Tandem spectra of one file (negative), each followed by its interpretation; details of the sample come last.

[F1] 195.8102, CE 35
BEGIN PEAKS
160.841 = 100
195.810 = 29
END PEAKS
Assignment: Likely inorganic or metal-containing ion. (p = 0.80). It comes off at 132 s.

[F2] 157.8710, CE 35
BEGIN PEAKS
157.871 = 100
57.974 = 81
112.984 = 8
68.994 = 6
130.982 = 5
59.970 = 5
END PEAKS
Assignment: Likely inorganic or metal-containing ion. (p = 0.80). It comes off at 140 s.

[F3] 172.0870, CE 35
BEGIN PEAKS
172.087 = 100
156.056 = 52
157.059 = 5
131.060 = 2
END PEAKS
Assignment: Ion formula probably C10H10N3-. It comes off at 145 s.

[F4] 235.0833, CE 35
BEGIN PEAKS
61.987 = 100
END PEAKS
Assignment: Likely inorganic or metal-containing ion. (p = 0.80). It comes off at 159 s.

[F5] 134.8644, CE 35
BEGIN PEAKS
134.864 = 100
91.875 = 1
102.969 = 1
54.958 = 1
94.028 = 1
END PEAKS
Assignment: Likely inorganic or metal-containing ion. (p = 0.65). It comes off at 161 s.

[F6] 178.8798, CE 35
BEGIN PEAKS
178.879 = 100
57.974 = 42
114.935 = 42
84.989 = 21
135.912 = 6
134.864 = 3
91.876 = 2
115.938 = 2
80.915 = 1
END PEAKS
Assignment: Likely inorganic or metal-containing ion. (p = 0.80). It comes off at 162 s.

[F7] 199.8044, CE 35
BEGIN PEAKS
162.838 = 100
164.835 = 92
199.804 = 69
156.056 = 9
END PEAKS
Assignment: Likely inorganic or metal-containing ion. A better scan would help confirm this. (p = 0.78). It comes off at 181 s.

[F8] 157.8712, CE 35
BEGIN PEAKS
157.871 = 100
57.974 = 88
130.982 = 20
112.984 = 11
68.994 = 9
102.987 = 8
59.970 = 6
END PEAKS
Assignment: Likely inorganic or metal-containing ion. (p = 0.80). It comes off at 182 s.

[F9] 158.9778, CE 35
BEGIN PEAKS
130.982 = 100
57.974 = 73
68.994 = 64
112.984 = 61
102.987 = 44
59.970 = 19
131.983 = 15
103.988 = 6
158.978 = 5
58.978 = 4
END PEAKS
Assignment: Likely inorganic or metal-containing ion. (p = 0.80). It comes off at 183 s.

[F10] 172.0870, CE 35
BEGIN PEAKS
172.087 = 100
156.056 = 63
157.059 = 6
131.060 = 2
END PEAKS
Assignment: Ion formula probably C10H10N3-. It comes off at 193 s.

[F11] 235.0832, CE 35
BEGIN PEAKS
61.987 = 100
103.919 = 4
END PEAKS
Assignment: Likely inorganic or metal-containing ion. (p = 0.80). It comes off at 198 s.

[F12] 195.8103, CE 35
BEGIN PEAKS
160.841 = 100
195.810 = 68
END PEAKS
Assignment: Likely inorganic or metal-containing ion. (p = 0.80). It comes off at 201 s.

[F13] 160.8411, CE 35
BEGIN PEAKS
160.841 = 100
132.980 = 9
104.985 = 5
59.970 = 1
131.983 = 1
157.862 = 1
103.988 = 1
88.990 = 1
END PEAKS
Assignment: Likely inorganic or metal-containing ion. (p = 0.80). It comes off at 204 s.

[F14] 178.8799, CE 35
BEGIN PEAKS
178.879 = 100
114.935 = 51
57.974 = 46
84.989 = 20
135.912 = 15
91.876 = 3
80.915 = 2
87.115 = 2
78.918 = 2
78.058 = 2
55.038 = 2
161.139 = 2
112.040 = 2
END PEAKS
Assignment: Likely inorganic or metal-containing ion. (p = 0.80). It comes off at 207 s.

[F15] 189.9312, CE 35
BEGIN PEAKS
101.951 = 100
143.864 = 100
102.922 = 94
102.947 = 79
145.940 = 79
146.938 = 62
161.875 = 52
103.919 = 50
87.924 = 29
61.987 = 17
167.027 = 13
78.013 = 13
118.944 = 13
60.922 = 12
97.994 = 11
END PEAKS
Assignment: Likely inorganic or metal-containing ion. (p = 0.80). It comes off at 211 s.

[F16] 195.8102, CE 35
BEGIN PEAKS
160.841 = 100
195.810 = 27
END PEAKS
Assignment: Likely inorganic or metal-containing ion. (p = 0.80). It comes off at 229 s.

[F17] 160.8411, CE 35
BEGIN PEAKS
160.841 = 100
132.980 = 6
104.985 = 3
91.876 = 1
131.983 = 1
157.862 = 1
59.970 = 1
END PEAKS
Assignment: Likely inorganic or metal-containing ion. (p = 0.80). It comes off at 231 s.

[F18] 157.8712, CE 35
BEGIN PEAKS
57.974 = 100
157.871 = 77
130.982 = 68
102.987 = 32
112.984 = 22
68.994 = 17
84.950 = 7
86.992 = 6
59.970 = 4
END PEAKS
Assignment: Likely inorganic or metal-containing ion. (p = 0.80). It comes off at 240 s.

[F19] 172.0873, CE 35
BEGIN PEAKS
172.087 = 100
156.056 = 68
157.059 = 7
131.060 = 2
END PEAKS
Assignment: Ion formula probably C10H10N3-. It comes off at 242 s.

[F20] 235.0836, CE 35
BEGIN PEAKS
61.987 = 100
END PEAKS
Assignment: Likely inorganic or metal-containing ion. (p = 0.80). It comes off at 244 s.

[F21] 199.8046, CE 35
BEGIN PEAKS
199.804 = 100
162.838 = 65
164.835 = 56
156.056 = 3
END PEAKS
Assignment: Likely inorganic or metal-containing ion. (p = 0.80). It comes off at 245 s.

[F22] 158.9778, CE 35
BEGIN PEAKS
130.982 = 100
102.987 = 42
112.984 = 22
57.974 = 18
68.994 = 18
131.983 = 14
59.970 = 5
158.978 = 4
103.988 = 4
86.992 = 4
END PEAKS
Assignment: Likely inorganic or metal-containing ion. (p = 0.80). It comes off at 249 s.

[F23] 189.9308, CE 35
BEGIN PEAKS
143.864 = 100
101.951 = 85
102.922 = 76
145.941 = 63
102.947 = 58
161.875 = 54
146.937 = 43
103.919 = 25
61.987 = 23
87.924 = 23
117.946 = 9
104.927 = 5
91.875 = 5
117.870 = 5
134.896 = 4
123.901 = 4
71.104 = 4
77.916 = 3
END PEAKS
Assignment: Likely inorganic or metal-containing ion. (p = 0.80). It comes off at 260 s.

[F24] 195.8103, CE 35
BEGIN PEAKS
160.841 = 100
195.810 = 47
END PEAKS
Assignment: Likely inorganic or metal-containing ion. (p = 0.80). It comes off at 283 s.

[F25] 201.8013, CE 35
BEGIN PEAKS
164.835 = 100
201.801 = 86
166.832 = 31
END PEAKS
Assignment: Likely inorganic or metal-containing ion. (p = 0.80). It comes off at 288 s.

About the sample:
Acquired on: Thermo Q Exactive Orbitrap
Run type: blank
Study: Metabolomic analysis of Axon Regeneration in Xenopus laevis Retina
Repository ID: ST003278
